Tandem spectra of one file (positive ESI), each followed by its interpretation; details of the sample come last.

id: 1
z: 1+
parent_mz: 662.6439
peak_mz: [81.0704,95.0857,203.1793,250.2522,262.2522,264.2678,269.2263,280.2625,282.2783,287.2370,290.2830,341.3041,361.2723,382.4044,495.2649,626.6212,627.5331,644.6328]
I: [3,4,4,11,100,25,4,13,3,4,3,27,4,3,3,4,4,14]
Tentatively the lipid Cer 43:2;O2 (C43H83NO3, [M+H]+). Eluted at 837 s. Energy setting: 25.
Fragment ions: 203.1793 = C15H23+ | 250.2522 = C17H32N+ | 262.2522 = C18H32N+ | 264.2678 = C18H34N+ | 287.2370 = C20H31O+ | 341.3041 = C21H41O3+ | 644.6328 = C43H82NO2+ (loss of H2O)

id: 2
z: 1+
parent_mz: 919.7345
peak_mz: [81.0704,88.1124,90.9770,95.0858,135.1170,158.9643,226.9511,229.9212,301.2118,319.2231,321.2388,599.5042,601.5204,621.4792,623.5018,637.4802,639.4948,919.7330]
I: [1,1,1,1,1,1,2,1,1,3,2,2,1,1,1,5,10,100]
Ion formula probably C57H100NaO7+. Eluted at 837 s. Energy setting: 25.
Fragment ions: 81.0704 = C6H9+ | 95.0858 = C7H11+ | 135.1170 = C10H15+ | 601.5204 = C39H69O4+ | 637.4802 = C39H66NaO5+ | 639.4948 = C39H68NaO5+ | 919.7330 = C57H100NaO7+ (precursor)

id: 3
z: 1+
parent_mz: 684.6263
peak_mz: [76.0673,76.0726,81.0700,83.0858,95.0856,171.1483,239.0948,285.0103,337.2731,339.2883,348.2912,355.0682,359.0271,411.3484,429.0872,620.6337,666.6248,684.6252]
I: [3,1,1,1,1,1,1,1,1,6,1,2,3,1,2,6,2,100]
Tentatively the lipid Cer 43:2;O2 (C43H83NO3, [M+Na]+). Another ion of the same compound would help confirm this. Eluted at 838 s. Energy setting: 25.
Fragment ions: 81.0700 = C6H9+ | 83.0858 = C6H11+ | 95.0856 = C7H11+ | 348.2912 = C22H38NO2+ | 620.6337 = C41H82NO2+ (loss of C2HNaO) | 684.6252 = C43H83NNaO3+ (precursor)

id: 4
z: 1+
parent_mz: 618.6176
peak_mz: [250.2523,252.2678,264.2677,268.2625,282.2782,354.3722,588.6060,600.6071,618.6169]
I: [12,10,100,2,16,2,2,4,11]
Ion formula C41H80NO2+; adduct and structure open. Eluted at 838 s. Energy setting: 25.

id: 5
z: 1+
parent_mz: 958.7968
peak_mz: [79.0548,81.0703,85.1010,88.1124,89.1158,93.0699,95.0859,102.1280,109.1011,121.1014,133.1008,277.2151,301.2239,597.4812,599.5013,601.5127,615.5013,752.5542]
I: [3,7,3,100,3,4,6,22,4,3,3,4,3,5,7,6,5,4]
Low-mass fragments fit 102.1280 C6H16N+, 95.0859 C7H11+, 88.1124 C5H14N+, 81.0703 C6H9+. Eluted at 844 s. Energy setting: 25.

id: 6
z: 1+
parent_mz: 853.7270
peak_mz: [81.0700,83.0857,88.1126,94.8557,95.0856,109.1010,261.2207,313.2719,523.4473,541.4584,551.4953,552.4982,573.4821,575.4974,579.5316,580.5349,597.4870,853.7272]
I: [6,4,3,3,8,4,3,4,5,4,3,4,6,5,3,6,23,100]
Ion formula probably C53H98NaO6+. Eluted at 846 s. Energy setting: 25.
Fragment ions: 81.0700 = C6H9+ | 83.0857 = C6H11+ | 95.0856 = C7H11+ | 109.1010 = C8H13+ | 261.2207 = C18H29O+ | 523.4473 = C34H60NaO2+ | 541.4584 = C34H62NaO3+ | 579.5316 = C35H72NaO4+ | 597.4870 = C37H66NaO4+ | 853.7272 = C53H98NaO6+ (precursor)

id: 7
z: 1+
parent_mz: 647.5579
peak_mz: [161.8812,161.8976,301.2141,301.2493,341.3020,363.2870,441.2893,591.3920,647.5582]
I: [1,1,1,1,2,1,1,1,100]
Ion formula probably C39H76NaO5+. Eluted at 846 s. Energy setting: 25.

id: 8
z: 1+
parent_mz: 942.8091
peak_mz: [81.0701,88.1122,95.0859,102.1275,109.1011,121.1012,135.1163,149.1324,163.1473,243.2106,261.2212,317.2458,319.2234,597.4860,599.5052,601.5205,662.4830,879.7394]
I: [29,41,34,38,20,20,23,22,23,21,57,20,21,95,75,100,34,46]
Ion formula probably C59H108NO7+. This scan alone may not settle the call. Eluted at 847 s. Energy setting: 25.
Fragment ions: 81.0701 = C6H9+ | 95.0859 = C7H11+ | 109.1011 = C8H13+ | 121.1012 = C9H13+ | 135.1163 = C10H15+ | 149.1324 = C11H17+ | 243.2106 = C18H27+ | 261.2212 = C18H29O+ | 597.4860 = C39H65O4+ | 599.5052 = C39H67O4+ | 601.5205 = C39H69O4+

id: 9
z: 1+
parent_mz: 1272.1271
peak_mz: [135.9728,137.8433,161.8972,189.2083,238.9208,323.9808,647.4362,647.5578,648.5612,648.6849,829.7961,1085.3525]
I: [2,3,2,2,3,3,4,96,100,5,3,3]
Ion formula probably C78H152NaO10+. This scan alone may not settle the call. Much of the strong signal is not assigned to this ion. Eluted at 848 s. Energy setting: 25.

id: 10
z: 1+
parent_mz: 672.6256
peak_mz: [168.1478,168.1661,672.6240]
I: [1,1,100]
Ion formula C42H83NNaO3+; adduct and structure open. Another ion of the same compound would help confirm this. Eluted at 848 s. Energy setting: 25.

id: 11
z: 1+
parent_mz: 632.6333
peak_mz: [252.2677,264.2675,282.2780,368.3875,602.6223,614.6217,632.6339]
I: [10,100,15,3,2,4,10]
Ion formula probably C42H82NO2+. Another ion of the same compound would help confirm this. Eluted at 848 s. Energy setting: 25.

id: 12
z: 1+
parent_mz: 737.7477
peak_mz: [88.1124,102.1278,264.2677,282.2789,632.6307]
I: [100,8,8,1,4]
Candidate ion formulas, none certain: C47H97N2O3+, score 0.56. If right, neutral C47H96N2O3, [M+H]+. Assuming C47H97N2O3+: fragment formulas: 102.1278 C6H16N+, 88.1124 C5H14N+. Eluted at 849 s. Energy setting: 25.

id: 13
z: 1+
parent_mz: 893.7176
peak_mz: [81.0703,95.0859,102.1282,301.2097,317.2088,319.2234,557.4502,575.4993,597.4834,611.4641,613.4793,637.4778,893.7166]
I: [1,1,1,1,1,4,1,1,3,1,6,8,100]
Ion formula C55H98NaO7+; adduct and structure open. Likely class: Glycerolipids. Eluted at 849 s. Energy setting: 25.
Fragment ions: 81.0703 = C6H9+ | 95.0859 = C7H11+ | 317.2088 = C18H30NaO3+ | 319.2234 = C18H32NaO3+ | 575.4993 = C35H68NaO4+ | 611.4641 = C37H64NaO5+ | 613.4793 = C37H66NaO5+ | 893.7166 = C55H98NaO7+ (precursor)

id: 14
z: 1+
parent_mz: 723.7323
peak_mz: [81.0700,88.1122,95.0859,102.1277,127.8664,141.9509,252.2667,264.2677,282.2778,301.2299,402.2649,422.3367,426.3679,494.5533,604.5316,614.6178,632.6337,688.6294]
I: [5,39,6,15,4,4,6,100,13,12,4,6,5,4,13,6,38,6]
Ion formula probably C46H95N2O3+. Eluted at 850 s. Energy setting: 25.

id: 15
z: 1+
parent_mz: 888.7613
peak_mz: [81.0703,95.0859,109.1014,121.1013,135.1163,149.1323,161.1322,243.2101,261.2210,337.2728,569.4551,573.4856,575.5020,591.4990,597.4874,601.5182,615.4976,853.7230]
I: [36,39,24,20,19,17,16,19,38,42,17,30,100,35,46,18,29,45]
Ion formula probably C55H102NO7+. Eluted at 851 s. Energy setting: 25.
Fragment ions: 81.0703 = C6H9+ | 95.0859 = C7H11+ | 109.1014 = C8H13+ | 121.1013 = C9H13+ | 135.1163 = C10H15+ | 149.1323 = C11H17+ | 161.1322 = C12H17+ | 243.2101 = C18H27+ | 261.2210 = C18H29O+ | 337.2728 = C21H37O3+ | 575.5020 = C37H67O4+ | 591.4990 = C37H67O5+ | 601.5182 = C39H69O4+ | 615.4976 = C39H67O5+

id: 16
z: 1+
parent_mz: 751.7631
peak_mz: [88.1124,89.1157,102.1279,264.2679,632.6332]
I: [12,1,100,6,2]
Low-mass fragments fit 102.1279 C6H16N+, 88.1124 C5H14N+. Candidate ion formulas, none certain: C48H99N2O3+, score 0.47. Eluted at 851 s. Energy setting: 25.

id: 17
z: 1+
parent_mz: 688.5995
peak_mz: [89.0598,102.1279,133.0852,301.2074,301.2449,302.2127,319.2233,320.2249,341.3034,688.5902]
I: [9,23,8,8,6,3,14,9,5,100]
Low-mass fragments fit 102.1279 C6H16N+, 89.0598 C4H9O2+. Possible markers: 89.0598 (polyethylene glycol unit). Eluted at 851 s. Energy setting: 25.

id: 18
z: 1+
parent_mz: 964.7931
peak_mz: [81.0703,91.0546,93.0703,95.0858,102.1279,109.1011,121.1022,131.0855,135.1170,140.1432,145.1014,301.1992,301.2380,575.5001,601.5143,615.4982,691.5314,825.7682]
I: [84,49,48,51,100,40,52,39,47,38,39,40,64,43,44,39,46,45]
Low-mass fragments fit 145.1014 C11H13+, 140.1432 C9H18N+, 135.1170 C10H15+, 131.0855 C10H11+, 109.1011 C8H13+, 102.1279 C6H16N+, 95.0858 C7H11+, 93.0703 C7H9+, 91.0546 C7H7+, 81.0703 C6H9+. Possible markers: 91.0546 (benzyl or tropylium). Eluted at 851 s. Energy setting: 25.

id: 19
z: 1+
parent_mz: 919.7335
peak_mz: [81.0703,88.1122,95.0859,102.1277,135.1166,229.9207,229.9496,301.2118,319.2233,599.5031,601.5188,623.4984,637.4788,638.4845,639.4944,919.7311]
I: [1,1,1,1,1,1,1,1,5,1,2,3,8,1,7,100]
Low-mass fragments fit 135.1166 C10H15+, 102.1277 C6H16N+, 95.0859 C7H11+, 88.1122 C5H14N+, 81.0703 C6H9+. Eluted at 852 s. Energy setting: 25.

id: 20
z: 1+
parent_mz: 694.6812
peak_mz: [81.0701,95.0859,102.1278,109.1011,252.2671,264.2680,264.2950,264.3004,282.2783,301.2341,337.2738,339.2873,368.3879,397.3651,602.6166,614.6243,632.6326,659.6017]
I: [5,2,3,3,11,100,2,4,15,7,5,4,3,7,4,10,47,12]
Candidate ion formulas, none certain: C43H88N3O3+, score 0.49. Eluted at 853 s. Energy setting: 25.

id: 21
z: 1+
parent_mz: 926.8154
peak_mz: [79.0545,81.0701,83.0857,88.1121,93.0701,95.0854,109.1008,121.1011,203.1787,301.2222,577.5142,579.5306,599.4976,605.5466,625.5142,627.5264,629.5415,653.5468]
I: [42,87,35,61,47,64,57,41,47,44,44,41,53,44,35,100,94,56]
Ion formula C59H108NO6+; adduct and structure open. Eluted at 853 s. Energy setting: 25.

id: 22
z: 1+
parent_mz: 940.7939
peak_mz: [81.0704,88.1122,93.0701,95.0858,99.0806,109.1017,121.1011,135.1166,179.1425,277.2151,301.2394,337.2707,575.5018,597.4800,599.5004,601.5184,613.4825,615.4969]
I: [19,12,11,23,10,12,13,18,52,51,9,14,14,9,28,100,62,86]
Ion formula probably C59H106NO7+. Eluted at 854 s. Energy setting: 25.
Fragment ions: 81.0704 = C6H9+ | 93.0701 = C7H9+ | 95.0858 = C7H11+ | 99.0806 = C6H11O+ | 109.1017 = C8H13+ | 121.1011 = C9H13+ | 135.1166 = C10H15+ | 179.1425 = C12H19O+ | 575.5018 = C37H67O4+ | 601.5184 = C39H69O4+ | 613.4825 = C39H65O5+ | 615.4969 = C39H67O5+

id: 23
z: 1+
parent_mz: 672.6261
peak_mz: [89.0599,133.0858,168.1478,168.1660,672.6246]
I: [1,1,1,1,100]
Ion formula C42H83NNaO3+; adduct and structure open. Another ion of the same compound would help confirm this. Eluted at 855 s. Energy setting: 25.

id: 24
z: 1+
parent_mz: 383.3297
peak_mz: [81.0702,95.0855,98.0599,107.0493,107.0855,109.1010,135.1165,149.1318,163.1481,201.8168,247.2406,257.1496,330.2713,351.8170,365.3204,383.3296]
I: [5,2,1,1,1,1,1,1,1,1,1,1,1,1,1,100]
Ion C27H43O+, likely [M+H]+ of C27H42O; structure open. Likely class: Steroids and steroid derivatives. Eluted at 857 s. Energy setting: 25.
Fragment ions: 81.0702 = C6H9+ | 95.0855 = C7H11+ | 107.0493 = C7H7O+ | 107.0855 = C8H11+ | 109.1010 = C8H13+ | 135.1165 = C10H15+ | 149.1318 = C11H17+ | 163.1481 = C12H19+ | 365.3204 = C27H41+ (loss of H2O) | 383.3296 = C27H43O+ (precursor)
Structure candidates, most likely first: 3,5-cholestadien-7-one, CC(C)CCCC(C)C1CCC2C3C(=O)C=C4C=CCCC4(C)C3CCC12C as [M+H]+ 51% | CC(C)CCCC(C)C1CCC2C3=CC=C4CC(=O)CCC4(C)C3CCC21C as [M+H]+ 13% | 7-Oxocholesterol, CC(C)CCCC(C)C1CCC2C3C(=O)C=C4CC(O)CCC4(C)C3CCC12C as [M+H-H2O]+ 4% | CC(C)CCCC(C)C1CCC2C3C(C=O)=C4C=CCCC4(C)C3CCC12C as [M+H]+ 4% | something else 28%

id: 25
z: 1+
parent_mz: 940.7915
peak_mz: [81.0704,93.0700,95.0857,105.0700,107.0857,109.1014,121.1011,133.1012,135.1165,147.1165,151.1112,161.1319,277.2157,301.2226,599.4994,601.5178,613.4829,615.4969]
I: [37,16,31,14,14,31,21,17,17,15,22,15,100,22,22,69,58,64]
Ion formula probably C59H106NO7+. Eluted at 861 s. Energy setting: 25.
Fragment ions: 81.0704 = C6H9+ | 93.0700 = C7H9+ | 95.0857 = C7H11+ | 105.0700 = C8H9+ | 107.0857 = C8H11+ | 109.1014 = C8H13+ | 121.1011 = C9H13+ | 133.1012 = C10H13+ | 135.1165 = C10H15+ | 147.1165 = C11H15+ | 151.1112 = C10H15O+ | 161.1319 = C12H17+ | 277.2157 = C18H29O2+ | 601.5178 = C39H69O4+ | 613.4829 = C39H65O5+ | 615.4969 = C39H67O5+

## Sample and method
Sample origin: Mus musculus
MS platform: Thermo Q Exactive Plus Orbitrap
Study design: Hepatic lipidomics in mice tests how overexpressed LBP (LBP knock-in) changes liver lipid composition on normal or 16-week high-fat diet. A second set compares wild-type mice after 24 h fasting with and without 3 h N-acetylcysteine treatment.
This injection: genotype: wild type; treatment: 24 h fasting, no NAC; method: positive mode, reversed phase C18; material: liver; chromatography: Reversed phase; ACQUITY UPLC CSH C18 (100 x 2.1mm,1.7um)
Dataset: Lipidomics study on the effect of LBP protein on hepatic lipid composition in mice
